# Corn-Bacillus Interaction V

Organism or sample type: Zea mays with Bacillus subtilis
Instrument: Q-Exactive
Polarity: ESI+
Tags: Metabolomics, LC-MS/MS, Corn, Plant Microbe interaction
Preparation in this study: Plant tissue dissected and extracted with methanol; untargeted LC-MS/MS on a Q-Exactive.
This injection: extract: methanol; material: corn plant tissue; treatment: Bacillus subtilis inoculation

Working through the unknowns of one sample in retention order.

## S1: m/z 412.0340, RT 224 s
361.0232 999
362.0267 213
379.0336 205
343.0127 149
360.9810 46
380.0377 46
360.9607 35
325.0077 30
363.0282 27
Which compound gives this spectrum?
Formula candidates: C16H14NO10S+ (score 0.36, explains 71%). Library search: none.

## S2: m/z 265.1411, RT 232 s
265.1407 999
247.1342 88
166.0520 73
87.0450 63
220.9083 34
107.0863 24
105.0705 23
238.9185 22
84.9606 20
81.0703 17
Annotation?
Ion formula probably C13H22NaO4+. A better scan would help confirm this.

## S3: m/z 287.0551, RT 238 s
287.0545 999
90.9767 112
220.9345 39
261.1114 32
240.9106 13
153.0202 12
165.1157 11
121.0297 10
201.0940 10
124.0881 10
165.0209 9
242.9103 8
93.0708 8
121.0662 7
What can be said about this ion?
Small ions: 93.0708 C7H9+. Formula: undetermined. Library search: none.

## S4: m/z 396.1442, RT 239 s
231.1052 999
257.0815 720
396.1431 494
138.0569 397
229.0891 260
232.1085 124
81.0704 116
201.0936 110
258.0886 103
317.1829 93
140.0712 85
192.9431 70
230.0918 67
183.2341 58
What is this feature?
Small ions: 140.0712 C7H10NO2+, 81.0704 C6H9+. Formula: undetermined. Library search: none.

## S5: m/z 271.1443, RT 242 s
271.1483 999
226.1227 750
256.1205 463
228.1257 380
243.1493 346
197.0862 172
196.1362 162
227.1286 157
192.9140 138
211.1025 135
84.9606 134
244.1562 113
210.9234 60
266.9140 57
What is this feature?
Precursor loses CO to 243.1493, CH3NO to 226.1227. Formula candidates: C16H19N2O2+ (score 0.89, explains 40%). The first would be C16H18N2O2 as [M+H]+. Under C16H19N2O2+: fragment formulas: 243.1493 C15H19N2O+, 226.1227 C15H16NO+. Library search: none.

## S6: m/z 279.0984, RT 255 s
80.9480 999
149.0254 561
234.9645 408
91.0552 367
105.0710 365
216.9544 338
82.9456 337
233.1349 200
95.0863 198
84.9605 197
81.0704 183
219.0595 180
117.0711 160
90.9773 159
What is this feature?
Small ions: 95.0863 C7H11+, 91.0552 C7H7+, 81.0704 C6H9+. Often a marker: 91.0552 (benzyl or tropylium); isomers are possible. Formula: undetermined. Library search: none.

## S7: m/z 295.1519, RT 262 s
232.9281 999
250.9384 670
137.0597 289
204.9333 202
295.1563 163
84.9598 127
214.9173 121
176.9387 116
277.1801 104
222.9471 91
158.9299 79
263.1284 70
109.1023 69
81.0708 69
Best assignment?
Ion C14H24NaO5+, likely [M+Na]+ of C14H24O5; structure open. Much of the strong signal is not assigned to this ion.

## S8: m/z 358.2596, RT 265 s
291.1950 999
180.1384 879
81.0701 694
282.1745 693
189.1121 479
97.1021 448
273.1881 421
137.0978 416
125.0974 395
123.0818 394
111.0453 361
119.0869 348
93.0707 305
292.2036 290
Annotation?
The ion is C19H36NO5+. Another ion of the same compound would help confirm this.
